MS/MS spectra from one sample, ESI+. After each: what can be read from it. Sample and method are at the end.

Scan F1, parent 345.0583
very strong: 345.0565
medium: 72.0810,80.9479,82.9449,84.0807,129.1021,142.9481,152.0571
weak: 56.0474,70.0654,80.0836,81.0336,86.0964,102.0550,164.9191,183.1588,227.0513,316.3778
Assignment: Candidate ion formulas, none certain: C14H13N6OS2+ (score 0.09, explains 54%). Low-mass fragments fit 129.1021 C6H13N2O+, 102.0550 C4H8NO2+, 86.0964 C5H12N+, 84.0807 C5H10N+, 81.0336 C5H5O+, 72.0810 C4H10N+, 70.0654 C4H8N+. tR 0.5 min.

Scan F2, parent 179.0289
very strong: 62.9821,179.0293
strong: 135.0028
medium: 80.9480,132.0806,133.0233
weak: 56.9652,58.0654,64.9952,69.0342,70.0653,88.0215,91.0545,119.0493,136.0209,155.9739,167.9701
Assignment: Losses from the precursor: CH2O2 to 133.0233. Low-mass fragments fit 91.0545 C7H7+. tR 0.5 min.

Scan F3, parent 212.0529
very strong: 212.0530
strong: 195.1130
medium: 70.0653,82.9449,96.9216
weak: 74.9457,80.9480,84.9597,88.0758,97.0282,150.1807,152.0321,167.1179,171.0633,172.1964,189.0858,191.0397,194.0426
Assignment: Ion formula C7H11NNaO5+; adduct and structure open. This ion alone may not settle the call. tR 0.5 min.

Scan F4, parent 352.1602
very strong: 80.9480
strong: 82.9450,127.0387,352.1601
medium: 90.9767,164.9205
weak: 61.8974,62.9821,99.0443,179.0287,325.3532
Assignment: Tentative composition C14H26NO9+. This spectrum alone may not be enough to confirm it. Much of the strong signal is not assigned to this ion. tR 0.5 min.

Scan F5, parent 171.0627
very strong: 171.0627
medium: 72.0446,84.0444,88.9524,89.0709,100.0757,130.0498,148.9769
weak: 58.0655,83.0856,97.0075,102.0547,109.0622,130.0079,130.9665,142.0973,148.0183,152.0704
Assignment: Tentative composition C6H12NaO4+. This spectrum alone may not be enough to confirm it. tR 0.5 min.

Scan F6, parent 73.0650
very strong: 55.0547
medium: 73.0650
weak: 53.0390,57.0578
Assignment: Tentative composition C4H9O+. Estimated probability 0.83. tR 0.5 min.
Candidates for C4H8O [M+H]+, with the chance of each: 2-methylpropanal, CC(C)C=O 0.18; Butanone, CCC(C)=O 0.14; Butanal, CCCC=O 0.06; something else 0.62

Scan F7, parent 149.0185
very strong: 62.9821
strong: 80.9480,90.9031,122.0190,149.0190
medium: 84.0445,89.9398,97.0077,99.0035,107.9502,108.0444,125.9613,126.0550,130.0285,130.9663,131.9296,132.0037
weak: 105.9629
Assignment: Likely inorganic or metal-containing ion. Estimated probability 0.80. tR 0.5 min.

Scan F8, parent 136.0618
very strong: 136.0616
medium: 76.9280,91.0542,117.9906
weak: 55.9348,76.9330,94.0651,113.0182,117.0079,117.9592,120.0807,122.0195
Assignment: Tentative composition C5H6N5+. tR 0.6 min.

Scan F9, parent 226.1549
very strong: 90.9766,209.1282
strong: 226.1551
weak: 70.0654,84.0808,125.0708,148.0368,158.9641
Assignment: Ion formula C11H20N3O2+; adduct and structure open. This scan alone may not settle the call. tR 0.6 min.

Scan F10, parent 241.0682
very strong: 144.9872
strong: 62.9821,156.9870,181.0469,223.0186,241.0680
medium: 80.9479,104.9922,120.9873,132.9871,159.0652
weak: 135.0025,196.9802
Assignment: Fragment formulas: 181.0469 C7H10NaO4+, 159.0652 C7H11O4+. Ion formula C9H14NaO6+; adduct and structure open. Much of the strong signal is not assigned to this ion. tR 0.6 min.

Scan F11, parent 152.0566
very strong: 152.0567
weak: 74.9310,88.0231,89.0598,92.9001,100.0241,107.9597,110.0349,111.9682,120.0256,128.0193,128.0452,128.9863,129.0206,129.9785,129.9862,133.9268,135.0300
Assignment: Tentative composition C5H6N5O+. tR 0.6 min.

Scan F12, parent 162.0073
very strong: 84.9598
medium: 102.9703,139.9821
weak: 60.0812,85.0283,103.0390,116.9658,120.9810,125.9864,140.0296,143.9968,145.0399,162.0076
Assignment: Likely inorganic or metal-containing ion. Estimated probability 0.80. tR 0.6 min.

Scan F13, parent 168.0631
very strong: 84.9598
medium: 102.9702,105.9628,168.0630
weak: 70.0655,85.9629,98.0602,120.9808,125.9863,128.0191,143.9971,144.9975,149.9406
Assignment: Likely inorganic or metal-containing ion. Estimated probability 0.80. tR 0.6 min.

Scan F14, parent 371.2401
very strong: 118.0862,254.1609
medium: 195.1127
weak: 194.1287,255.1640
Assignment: Low-mass fragments fit 118.0862 C5H12NO2+. tR 0.6 min.

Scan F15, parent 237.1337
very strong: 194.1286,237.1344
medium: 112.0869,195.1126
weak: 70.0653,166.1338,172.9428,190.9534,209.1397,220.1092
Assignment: Tentative composition C11H17N4O2+. Estimated probability 0.81. tR 0.7 min.

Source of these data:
Source given for the study: food fermentation metagenome
Acquired on: Q Exactive
Preparation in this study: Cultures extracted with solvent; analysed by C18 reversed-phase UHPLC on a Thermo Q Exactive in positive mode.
Method: C18 RP-UHPLC positive, Q Exactive
Title: cheese cultures - Jan 2018
Tags: cheese, bacteria, fungi, untargeted
